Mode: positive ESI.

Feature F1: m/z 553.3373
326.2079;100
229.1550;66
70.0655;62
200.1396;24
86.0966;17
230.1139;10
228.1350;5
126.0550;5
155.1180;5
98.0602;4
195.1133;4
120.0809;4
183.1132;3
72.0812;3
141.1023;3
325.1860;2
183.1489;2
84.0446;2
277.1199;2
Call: [M+H]+ of C26H44N6O7; a weak lead is CCC(C)C(NC(=O)C(N)CC(N)=O)C(=O)N1CCCC1C(=O)N1CCCC1C(=O)NC(CC(C)C)C(=O)O or something close to it. Likely class: Polypeptides. A better scan would help confirm this. Retention time: 5.7 min.
Possible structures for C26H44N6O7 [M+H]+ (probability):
0.28 CCC(C)C(NC(=O)C(N)CC(N)=O)C(=O)N1CCCC1C(=O)N1CCCC1C(=O)NC(CC(C)C)C(=O)O
0.08 CCC(C)C(NC(=O)C1CCCN1C(=O)C1CCCN1C(=O)C(NC(=O)C(N)CC(N)=O)C(C)CC)C(=O)O (in silico)
0.64 not listed

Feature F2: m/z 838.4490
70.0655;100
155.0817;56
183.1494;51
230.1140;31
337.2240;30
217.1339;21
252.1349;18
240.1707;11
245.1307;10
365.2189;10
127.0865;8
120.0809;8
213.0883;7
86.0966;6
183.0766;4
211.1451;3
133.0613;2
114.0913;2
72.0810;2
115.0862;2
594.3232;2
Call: [M+H]+ of C41H59N9O10; a weak lead is CCC(C)C(NC(=O)C1CCCN1C(=O)CNC(=O)C1CCCN1C(=O)C(Cc1ccccc1)NC(=O)C1CCCN1)C(=O)N1CCCC1C(=O)NC(CC(N)=O)C(=O)O or something close to it. Likely class: Peptidomimetics. Retention time: 5.7 min.
Possible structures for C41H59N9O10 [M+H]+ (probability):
0.42 CCC(C)C(NC(=O)C1CCCN1C(=O)CNC(=O)C1CCCN1C(=O)C(Cc1ccccc1)NC(=O)C1CCCN1)C(=O)N1CCCC1C(=O)NC(CC(N)=O)C(=O)O
0.03 CC(C)CC(NC(=O)C1CCCN1C(=O)CNC(=O)C1CCCN1C(=O)C(Cc1ccccc1)NC(=O)C1CCCN1)C(=O)N1CCCC1C(=O)NC(CC(N)=O)C(=O)O (in silico)
0.55 not listed

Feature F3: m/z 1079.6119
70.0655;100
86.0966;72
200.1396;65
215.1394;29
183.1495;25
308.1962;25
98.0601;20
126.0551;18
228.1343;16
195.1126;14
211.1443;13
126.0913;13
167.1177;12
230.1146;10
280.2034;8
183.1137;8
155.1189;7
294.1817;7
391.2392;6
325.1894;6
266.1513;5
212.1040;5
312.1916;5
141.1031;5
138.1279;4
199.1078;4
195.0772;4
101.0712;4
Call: [M+H]+ of C49H82N12O15; a weak lead is CCC(C)C(NC(=O)C(N)CC(N)=O)C(=O)N1CCCC1C(=O)N1CCCC1C(=O)NC(CC(C)C)C(=O)NC(C(=O)NC(CCC(N)=O)C(=O)NC(C(=O)N1CCCC1C(=O)NC(C(=O)O)C(C)C)C(C)O)C(C)O or something close to it. Retention time: 5.8 min.
Possible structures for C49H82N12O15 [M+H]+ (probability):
0.25 CCC(C)C(NC(=O)C(N)CC(N)=O)C(=O)N1CCCC1C(=O)N1CCCC1C(=O)NC(CC(C)C)C(=O)NC(C(=O)NC(CCC(N)=O)C(=O)NC(C(=O)N1CCCC1C(=O)NC(C(=O)O)C(C)C)C(C)O)C(C)O
0.75 not listed

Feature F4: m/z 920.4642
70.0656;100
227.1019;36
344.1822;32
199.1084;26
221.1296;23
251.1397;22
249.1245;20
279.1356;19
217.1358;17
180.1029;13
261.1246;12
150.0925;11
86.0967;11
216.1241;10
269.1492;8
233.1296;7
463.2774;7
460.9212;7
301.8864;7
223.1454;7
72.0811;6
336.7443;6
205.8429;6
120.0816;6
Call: Fragments with one fitting formula: 120.0816 C8H10N+, 86.0967 C5H12N+, 72.0811 C4H10N+, 70.0656 C4H8N+. Commonly read as 70.0656 (proline immonium), though other structures fit. Retention time: 6.0 min.

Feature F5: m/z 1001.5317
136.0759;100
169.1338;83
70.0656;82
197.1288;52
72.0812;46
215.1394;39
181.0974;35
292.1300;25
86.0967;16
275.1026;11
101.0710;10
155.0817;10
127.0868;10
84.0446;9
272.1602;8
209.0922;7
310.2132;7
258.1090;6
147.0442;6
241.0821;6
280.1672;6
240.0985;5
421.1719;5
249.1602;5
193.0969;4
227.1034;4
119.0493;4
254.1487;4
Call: Fragment formulas: 197.1288 C10H17N2O2+, 169.1338 C9H17N2O+, 136.0759 C8H10NO+, 70.0656 C4H8N+. [M+H]+ of C47H72N10O14; probably CC(C)CC(NC(=O)C(NC(=O)C1CCCN1C(=O)C(CCC(=O)O)NC(=O)C(CCC(N)=O)NC(=O)C(N)Cc1ccc(O)cc1)C(C)C)C(=O)NCC(=O)N1CCCC1C(=O)NC(C(=O)O)C(C)C or a near isomer. Likely class: Carboxylic acids and derivatives. Retention time: 5.9 min.
Possible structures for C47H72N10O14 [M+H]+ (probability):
0.74 CC(C)CC(NC(=O)C(NC(=O)C1CCCN1C(=O)C(CCC(=O)O)NC(=O)C(CCC(N)=O)NC(=O)C(N)Cc1ccc(O)cc1)C(C)C)C(=O)NCC(=O)N1CCCC1C(=O)NC(C(=O)O)C(C)C
0.26 not listed

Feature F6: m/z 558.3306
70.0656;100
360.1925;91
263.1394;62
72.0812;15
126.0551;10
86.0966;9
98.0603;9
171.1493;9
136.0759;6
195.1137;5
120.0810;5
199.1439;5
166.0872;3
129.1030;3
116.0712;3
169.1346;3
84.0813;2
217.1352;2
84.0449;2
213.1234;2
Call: [M+H]+ of C29H43N5O6; probably CC(C)C(N)C(=O)NC(C(=O)N1CCCC1C(=O)N1CCCC1C(=O)NC(Cc1ccccc1)C(=O)O)C(C)C or a near isomer. Likely class: Polypeptides. Retention time: 5.9 min.
Possible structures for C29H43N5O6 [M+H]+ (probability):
0.77 CC(C)C(N)C(=O)NC(C(=O)N1CCCC1C(=O)N1CCCC1C(=O)NC(Cc1ccccc1)C(=O)O)C(C)C
0.23 not listed

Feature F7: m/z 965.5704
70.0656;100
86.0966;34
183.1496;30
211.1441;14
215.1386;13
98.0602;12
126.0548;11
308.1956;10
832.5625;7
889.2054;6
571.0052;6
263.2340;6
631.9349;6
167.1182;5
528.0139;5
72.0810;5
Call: Best ion formula, uncertain: C45H77N10O13+. Retention time: 5.9 min.
Possible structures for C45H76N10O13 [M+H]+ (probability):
0.12 CCC(C)C(N)C(=O)N1CCCC1C(=O)N1CCCC1C(=O)NC(CC(C)C)C(=O)NC(C(=O)NC(CCC(N)=O)C(=O)NC(C(=O)N1CCCC1C(=O)NC(C(=O)O)C(C)C)C(C)O)C(C)O
0.88 not listed

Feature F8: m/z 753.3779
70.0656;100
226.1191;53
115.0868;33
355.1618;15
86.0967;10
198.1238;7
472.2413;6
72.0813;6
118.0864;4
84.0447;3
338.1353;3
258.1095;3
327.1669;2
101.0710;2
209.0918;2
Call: C33H53N8O12+; most likely C33H52N8O12 as [M+H]+. No structure assigned. Likely class: Polypeptides. Retention time: 6.0 min.
Possible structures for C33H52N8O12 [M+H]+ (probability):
0.06 CC(C)CC(NC(=O)CNC(=O)C1CCC(=O)N1)C(=O)N1CCCC1C(=O)NC(CCC(N)=O)C(=O)NC(CCC(=O)O)C(=O)NC(C(=O)O)C(C)C (in silico)
0.04 CCC(C)C(NC(=O)CNC(=O)C1CCC(=O)N1)C(=O)N1CCCC1C(=O)NC(CCC(N)=O)C(=O)NC(CCC(=O)O)C(=O)NC(C(=O)O)C(C)C (in silico)
0.90 not listed

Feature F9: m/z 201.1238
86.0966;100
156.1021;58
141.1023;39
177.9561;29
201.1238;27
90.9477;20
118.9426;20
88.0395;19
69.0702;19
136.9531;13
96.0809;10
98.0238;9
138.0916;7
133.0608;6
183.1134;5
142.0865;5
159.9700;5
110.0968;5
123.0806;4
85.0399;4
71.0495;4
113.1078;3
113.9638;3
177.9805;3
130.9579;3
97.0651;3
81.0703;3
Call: Neutral losses: CH3NO to 156.1021, C2H4O2 to 141.1023. Best ion formula, uncertain: C9H17N2O3+. Retention time: 5.6 min.

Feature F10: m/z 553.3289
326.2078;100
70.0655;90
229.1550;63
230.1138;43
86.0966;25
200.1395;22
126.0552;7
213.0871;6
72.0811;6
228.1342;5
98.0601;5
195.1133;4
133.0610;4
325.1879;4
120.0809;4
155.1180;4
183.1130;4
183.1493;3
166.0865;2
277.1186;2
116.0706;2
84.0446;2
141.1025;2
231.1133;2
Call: Fragments with one fitting formula: 126.0552 C6H8NO2+, 86.0966 C5H12N+, 72.0811 C4H10N+, 70.0655 C4H8N+. Commonly read as 86.0966 (leucine or isoleucine immonium), 70.0655 (proline immonium), though other structures fit. Retention time: 5.7 min.

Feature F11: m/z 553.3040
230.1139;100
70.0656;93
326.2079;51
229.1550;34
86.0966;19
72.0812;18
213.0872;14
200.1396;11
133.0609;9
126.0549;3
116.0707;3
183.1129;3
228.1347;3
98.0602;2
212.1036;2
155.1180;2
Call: Fragments with one fitting formula: 86.0966 C5H12N+, 72.0812 C4H10N+, 70.0656 C4H8N+. Commonly read as 86.0966 (leucine or isoleucine immonium), 70.0656 (proline immonium), though other structures fit. Retention time: 5.6 min.

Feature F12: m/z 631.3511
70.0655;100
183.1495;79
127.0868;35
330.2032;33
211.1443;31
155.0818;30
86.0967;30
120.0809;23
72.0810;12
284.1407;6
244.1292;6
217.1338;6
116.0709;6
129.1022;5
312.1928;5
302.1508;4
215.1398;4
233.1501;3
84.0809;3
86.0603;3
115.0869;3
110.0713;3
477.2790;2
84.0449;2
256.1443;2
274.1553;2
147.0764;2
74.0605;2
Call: Fragments with one fitting formula: 155.0818 C7H11N2O2+, 127.0868 C6H11N2O+, 120.0809 C8H10N+, 86.0967 C5H12N+, 70.0655 C4H8N+. Commonly read as 120.0809 (phenylalanine immonium), 86.0967 (leucine or isoleucine immonium), 70.0655 (proline immonium), though other structures fit. Retention time: 5.8 min.

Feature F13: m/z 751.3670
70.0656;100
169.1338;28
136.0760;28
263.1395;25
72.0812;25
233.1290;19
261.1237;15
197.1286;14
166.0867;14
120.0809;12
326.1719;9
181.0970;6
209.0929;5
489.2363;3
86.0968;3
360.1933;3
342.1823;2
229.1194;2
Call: [M+H]+ of C38H50N6O10; a weak lead is CC(C)C(NC(=O)C1CCCN1C(=O)C(N)Cc1ccc(O)cc1)C(=O)NC(CCC(=O)O)C(=O)N1CCCC1C(=O)NC(Cc1ccccc1)C(=O)O or something close to it. Likely class: Carboxylic acids and derivatives. Retention time: 5.9 min.
Possible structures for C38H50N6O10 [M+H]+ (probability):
0.63 CC(C)C(NC(=O)C1CCCN1C(=O)C(N)Cc1ccc(O)cc1)C(=O)NC(CCC(=O)O)C(=O)N1CCCC1C(=O)NC(Cc1ccccc1)C(=O)O
0.37 not listed

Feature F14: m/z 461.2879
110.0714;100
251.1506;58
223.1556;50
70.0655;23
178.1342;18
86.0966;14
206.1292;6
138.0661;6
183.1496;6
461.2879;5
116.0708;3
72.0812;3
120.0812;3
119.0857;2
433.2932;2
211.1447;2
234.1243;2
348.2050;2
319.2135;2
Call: Fragments with one fitting formula: 138.0661 C6H8N3O+, 110.0714 C5H8N3+, 86.0966 C5H12N+, 70.0655 C4H8N+. Commonly read as 110.0714 (histidine immonium), 70.0655 (proline immonium), though other structures fit. Tentative formulas, best first: C23H37N6O4+, score 0.16. Retention time: 5.8 min.

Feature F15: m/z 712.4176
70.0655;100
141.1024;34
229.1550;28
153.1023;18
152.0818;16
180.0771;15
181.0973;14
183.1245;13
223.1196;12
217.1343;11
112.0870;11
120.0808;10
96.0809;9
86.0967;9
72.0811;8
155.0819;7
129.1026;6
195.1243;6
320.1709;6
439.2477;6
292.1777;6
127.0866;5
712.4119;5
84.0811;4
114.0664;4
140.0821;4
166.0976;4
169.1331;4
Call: Fragments with one fitting formula: 153.1023 C8H13N2O+, 152.0818 C7H10N3O+, 141.1024 C7H13N2O+, 112.0870 C5H10N3+, 70.0655 C4H8N+. Commonly read as 70.0655 (proline immonium), though other structures fit. Retention time: 5.7 min.

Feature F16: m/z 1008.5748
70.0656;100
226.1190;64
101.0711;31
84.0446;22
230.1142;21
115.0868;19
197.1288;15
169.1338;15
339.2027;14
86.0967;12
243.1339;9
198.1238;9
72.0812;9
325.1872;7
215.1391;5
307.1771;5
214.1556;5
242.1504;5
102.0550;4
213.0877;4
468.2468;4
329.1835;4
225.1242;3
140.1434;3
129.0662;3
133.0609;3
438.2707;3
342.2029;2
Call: Best ion formula, uncertain: C46H78N11O14+. Retention time: 5.9 min.

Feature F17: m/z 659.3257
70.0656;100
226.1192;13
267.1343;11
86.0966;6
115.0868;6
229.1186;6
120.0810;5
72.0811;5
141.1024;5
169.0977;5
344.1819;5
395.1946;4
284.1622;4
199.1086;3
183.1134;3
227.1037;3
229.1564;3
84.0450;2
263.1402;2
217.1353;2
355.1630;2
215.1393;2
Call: Best ion formula, uncertain: C28H47N6O12+. The call may need more than this one scan. Retention time: 6.0 min.

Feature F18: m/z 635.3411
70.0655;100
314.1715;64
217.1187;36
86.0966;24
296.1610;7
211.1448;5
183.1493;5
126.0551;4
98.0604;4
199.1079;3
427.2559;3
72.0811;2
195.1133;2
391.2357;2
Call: Fragments: 314.1715 C14H24N3O5+, 296.1610 C14H22N3O4+, 217.1187 C9H17N2O4+, 211.1448 C11H19N2O2+, 86.0966 C5H12N+, 70.0655 C4H8N+. Best ion formula, uncertain: C30H47N6O9+. Retention time: 5.7 min.

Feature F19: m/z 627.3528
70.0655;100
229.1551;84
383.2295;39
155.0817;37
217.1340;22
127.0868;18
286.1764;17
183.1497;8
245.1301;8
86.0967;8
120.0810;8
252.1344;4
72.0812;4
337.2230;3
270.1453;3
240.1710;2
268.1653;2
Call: Assigned ions: 383.2295 C18H31N4O5+, 229.1551 C11H21N2O3+, 70.0655 C4H8N+. [M+H]+ of C32H46N6O7; probably Isoleucine, L-prolyl-phenylalanyl-prolylglycyl-prolyl-, CCC(C)C(NC(=O)C1CCCN1C(=O)CNC(=O)C1CCCN1C(=O)C(Cc1ccccc1)NC(=O)C1CCCN1)C(=O)O or a near isomer. Likely class: Polypeptides. Retention time: 5.9 min.
Possible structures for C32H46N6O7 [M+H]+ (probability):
0.74 Isoleucine, L-prolyl-phenylalanyl-prolylglycyl-prolyl-, CCC(C)C(NC(=O)C1CCCN1C(=O)CNC(=O)C1CCCN1C(=O)C(Cc1ccccc1)NC(=O)C1CCCN1)C(=O)O
0.26 not listed

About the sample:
Source given for the study: 818|Bacteroides thetaiotaomicron
Acquired on: Q Exactive
This injection: extract: C18 SPE, methanol-water (1:1); method: C18 reverse phase, positive mode, Q Exactive; medium: PSB; time: 72 h; treatment: Beef extract
Title: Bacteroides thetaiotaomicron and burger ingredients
